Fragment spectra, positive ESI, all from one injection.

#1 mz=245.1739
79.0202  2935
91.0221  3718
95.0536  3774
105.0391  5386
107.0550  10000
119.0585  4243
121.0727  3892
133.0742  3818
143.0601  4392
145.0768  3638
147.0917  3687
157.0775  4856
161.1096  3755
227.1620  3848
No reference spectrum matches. No confident formula. Precursor loses H2O to 227.1620. Small ions: 143.0601 C9H7N2+. Eluted at 6.5 min.

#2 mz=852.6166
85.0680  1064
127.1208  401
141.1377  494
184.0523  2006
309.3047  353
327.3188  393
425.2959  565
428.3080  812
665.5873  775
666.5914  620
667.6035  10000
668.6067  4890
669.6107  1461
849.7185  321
Tentative composition C48H87NO9P+. Eluted at 8.2 min.
Peak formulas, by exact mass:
- 665.5873 = C45H77O3+
- 667.6035 = C45H79O3+

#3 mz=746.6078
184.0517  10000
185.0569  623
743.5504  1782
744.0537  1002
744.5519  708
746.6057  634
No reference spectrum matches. Ranked ion formulas (unconfirmed): C42H85NO7P+ 0.73. If right, neutral C42H84NO7P, [M+H]+. Eluted at 10.3 min.

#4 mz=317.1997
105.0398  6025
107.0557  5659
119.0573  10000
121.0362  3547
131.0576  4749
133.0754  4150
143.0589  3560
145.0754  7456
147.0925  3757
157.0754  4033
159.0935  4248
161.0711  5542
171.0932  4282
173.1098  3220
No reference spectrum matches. No confident formula. Eluted at 6.7 min.

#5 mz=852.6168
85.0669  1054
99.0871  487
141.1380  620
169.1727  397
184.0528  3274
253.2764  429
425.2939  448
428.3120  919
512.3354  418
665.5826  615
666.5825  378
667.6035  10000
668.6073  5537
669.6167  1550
Tentative composition C48H87NO9P+. Eluted at 7.6 min.
Peak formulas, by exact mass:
- 512.3354 = C24H51NO8P+
- 665.5826 = C38H82O6P+
- 667.6035 = C45H79O3+
- 669.6167 = C45H81O3+

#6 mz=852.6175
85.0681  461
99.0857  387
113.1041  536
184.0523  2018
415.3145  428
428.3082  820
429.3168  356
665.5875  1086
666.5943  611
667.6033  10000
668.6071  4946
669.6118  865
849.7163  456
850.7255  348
Tentative composition C48H87NO9P+. Eluted at 8.9 min.
Peak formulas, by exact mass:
- 665.5875 = C45H77O3+
- 666.5943 = C41H81NO3P+
- 667.6033 = C45H79O3+

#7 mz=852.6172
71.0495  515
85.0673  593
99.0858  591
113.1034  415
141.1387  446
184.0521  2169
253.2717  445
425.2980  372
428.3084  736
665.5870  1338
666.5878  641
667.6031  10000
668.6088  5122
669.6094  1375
Tentative composition C48H87NO9P+. Eluted at 8.9 min.
Peak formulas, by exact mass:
- 71.0495 = C4H7O+
- 665.5870 = C45H77O3+
- 667.6031 = C45H79O3+
- 668.6088 = C41H83NO3P+

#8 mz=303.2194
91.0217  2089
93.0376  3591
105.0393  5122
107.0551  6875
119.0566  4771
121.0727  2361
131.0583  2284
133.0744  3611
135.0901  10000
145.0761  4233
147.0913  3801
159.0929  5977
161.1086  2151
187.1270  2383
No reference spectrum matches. No confident formula. Small ions: 147.0913 C9H11N2+, 145.0761 C9H9N2+. Eluted at 6.5 min.

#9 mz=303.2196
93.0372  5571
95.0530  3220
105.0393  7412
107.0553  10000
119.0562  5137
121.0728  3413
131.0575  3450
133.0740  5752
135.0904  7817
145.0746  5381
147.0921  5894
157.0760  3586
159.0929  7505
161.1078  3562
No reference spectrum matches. No confident formula. Small ions: 161.1078 C10H13N2+, 157.0760 C10H9N2+, 147.0921 C9H11N2+. Eluted at 6.5 min.

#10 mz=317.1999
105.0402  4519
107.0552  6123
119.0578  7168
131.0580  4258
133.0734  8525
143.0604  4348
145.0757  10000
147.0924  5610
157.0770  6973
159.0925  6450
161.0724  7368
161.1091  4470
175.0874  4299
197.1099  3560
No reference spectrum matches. No confident formula. Small ions: 145.0757 C9H9N2+, 143.0604 C9H7N2+. Eluted at 6.8 min.

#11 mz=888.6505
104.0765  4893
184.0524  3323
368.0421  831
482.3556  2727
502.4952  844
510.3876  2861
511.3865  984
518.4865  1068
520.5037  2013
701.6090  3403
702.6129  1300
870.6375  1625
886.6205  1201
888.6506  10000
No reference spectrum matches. No confident formula. Precursor loses H2O to 870.6375. Eluted at 8.3 min.

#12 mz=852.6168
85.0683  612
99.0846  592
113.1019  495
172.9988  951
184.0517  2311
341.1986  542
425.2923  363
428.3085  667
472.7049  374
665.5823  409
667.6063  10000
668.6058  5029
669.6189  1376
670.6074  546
Tentative composition C48H87NO9P+. Eluted at 7.0 min.

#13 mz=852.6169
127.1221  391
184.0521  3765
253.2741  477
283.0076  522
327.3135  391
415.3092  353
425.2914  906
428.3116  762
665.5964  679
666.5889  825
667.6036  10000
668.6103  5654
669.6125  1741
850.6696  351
Tentative composition C48H87NO9P+. Eluted at 7.7 min.
Peak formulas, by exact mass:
- 667.6036 = C45H79O3+
- 668.6103 = C41H83NO3P+

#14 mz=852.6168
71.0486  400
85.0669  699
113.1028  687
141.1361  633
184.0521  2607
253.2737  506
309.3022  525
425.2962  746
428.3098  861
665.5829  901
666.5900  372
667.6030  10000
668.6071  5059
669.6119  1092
Tentative composition C48H87NO9P+. Eluted at 7.7 min.
Peak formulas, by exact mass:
- 71.0486 = C4H7O+
- 665.5829 = C38H82O6P+
- 667.6030 = C45H79O3+

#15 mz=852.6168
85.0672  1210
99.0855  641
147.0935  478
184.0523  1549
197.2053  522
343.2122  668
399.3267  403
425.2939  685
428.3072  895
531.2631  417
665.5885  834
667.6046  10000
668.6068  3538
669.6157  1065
Tentative composition C48H87NO9P+. Eluted at 7.1 min.
Peak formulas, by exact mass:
- 343.2122 = C18H31O6+
- 399.3267 = C27H43O2+
- 665.5885 = C45H77O3+
- 667.6046 = C45H79O3+
- 669.6157 = C45H81O3+

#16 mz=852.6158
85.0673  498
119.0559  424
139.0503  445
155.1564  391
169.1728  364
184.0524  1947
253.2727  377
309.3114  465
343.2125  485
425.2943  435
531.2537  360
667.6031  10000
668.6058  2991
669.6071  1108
Tentative composition C48H87NO9P+. Eluted at 7.1 min.
Peak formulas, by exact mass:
- 343.2125 = C18H31O6+
- 667.6031 = C45H79O3+

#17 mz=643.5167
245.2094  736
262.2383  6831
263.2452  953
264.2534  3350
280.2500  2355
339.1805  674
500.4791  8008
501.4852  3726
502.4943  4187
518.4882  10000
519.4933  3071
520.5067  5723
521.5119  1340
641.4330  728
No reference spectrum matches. Ranked ion formulas (unconfirmed): C38H67N4O4+ 0.25. Eluted at 9.6 min.

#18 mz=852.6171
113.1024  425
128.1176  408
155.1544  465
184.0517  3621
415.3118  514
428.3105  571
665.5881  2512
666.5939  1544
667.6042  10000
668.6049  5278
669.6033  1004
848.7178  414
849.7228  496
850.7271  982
Tentative composition C48H87NO9P+. Eluted at 9.6 min.
Peak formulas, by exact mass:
- 665.5881 = C45H77O3+
- 666.5939 = C41H81NO3P+
- 667.6042 = C45H79O3+
- 669.6033 = C41H81O6+

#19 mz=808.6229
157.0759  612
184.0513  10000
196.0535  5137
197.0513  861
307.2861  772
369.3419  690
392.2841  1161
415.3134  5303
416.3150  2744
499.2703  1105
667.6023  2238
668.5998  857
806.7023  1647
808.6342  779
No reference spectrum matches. No confident formula. Precursor loses C2H8NO4P to 667.6023. Small ions: 157.0759 C10H9N2+. Eluted at 9.4 min.

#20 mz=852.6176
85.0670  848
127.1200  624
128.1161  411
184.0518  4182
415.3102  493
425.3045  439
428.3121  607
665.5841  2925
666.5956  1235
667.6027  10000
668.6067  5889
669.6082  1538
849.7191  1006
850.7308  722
Tentative composition C48H87NO9P+. Eluted at 9.5 min.
Peak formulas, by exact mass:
- 425.3045 = C28H41O3+
- 428.3121 = C20H47NO6P+
- 665.5841 = C38H82O6P+
- 666.5956 = C41H81NO3P+
- 667.6027 = C45H79O3+

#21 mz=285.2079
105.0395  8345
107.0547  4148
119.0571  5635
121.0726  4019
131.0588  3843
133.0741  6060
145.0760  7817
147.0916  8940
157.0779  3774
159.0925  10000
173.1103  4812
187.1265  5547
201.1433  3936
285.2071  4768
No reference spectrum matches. No confident formula. Small ions: 147.0916 C9H11N2+, 145.0760 C9H9N2+. Eluted at 6.4 min.

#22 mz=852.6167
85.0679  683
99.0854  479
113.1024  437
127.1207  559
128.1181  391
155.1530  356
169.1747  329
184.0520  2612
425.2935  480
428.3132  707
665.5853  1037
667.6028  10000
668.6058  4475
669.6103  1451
Tentative composition C48H87NO9P+. Eluted at 8.3 min.
Peak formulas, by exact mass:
- 428.3132 = C20H47NO6P+
- 667.6028 = C45H79O3+

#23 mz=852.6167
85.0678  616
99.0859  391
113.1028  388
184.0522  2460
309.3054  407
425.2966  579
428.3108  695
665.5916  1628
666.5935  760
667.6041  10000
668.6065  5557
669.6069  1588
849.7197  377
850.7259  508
Tentative composition C48H87NO9P+. Eluted at 8.9 min.
Peak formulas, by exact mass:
- 667.6041 = C45H79O3+

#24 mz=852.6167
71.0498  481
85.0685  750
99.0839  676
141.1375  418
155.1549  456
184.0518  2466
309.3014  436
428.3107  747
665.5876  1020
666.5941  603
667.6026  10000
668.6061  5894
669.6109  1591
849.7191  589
Tentative composition C48H87NO9P+. Eluted at 8.3 min.
Peak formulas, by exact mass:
- 71.0498 = C4H7O+
- 665.5876 = C45H77O3+
- 666.5941 = C41H81NO3P+
- 667.6026 = C45H79O3+

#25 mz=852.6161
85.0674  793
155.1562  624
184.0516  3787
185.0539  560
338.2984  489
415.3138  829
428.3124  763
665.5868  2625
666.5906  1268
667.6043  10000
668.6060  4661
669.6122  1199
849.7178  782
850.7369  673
Tentative composition C48H87NO9P+. Eluted at 9.5 min.
Peak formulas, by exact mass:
- 428.3124 = C20H47NO6P+
- 665.5868 = C45H77O3+
- 667.6043 = C45H79O3+

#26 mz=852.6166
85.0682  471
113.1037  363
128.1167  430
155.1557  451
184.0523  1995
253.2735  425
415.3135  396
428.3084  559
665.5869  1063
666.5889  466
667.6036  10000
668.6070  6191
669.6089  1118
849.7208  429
Tentative composition C48H87NO9P+. Eluted at 8.9 min.
Peak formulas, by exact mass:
- 665.5869 = C45H77O3+
- 667.6036 = C45H79O3+

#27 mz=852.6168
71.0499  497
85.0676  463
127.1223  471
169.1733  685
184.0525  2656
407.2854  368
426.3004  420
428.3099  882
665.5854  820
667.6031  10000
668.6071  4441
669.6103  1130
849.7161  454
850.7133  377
Tentative composition C48H87NO9P+. Eluted at 7.7 min.
Peak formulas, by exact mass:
- 71.0499 = C4H7O+
- 426.3004 = C27H40NO3+
- 667.6031 = C45H79O3+

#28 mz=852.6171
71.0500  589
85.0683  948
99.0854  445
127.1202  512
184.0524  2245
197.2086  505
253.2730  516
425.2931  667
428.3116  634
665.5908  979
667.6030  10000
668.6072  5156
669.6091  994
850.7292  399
Tentative composition C48H87NO9P+. Eluted at 8.3 min.
Peak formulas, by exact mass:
- 71.0500 = C4H7O+
- 667.6030 = C45H79O3+

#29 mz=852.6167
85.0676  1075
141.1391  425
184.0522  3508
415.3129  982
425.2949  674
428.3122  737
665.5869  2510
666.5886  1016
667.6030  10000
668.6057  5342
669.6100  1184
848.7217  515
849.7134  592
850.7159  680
Tentative composition C48H87NO9P+. Eluted at 9.6 min.
Peak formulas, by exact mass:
- 428.3122 = C20H47NO6P+
- 665.5869 = C45H77O3+
- 667.6030 = C45H79O3+

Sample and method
Organism: Sarcophyton glaucum
Mass spectrometer: maXis
Study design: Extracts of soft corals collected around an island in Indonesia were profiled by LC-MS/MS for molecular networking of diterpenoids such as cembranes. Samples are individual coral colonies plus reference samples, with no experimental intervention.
Material: soft coral, dried
Extract: dichloromethane-methanol (1:1)
Setting: marine, 5-30 m depth
Method: C18 reverse phase, ESI positive, maXis
Project: Indonesian Marine Soft Coral in Sabang Island 2020
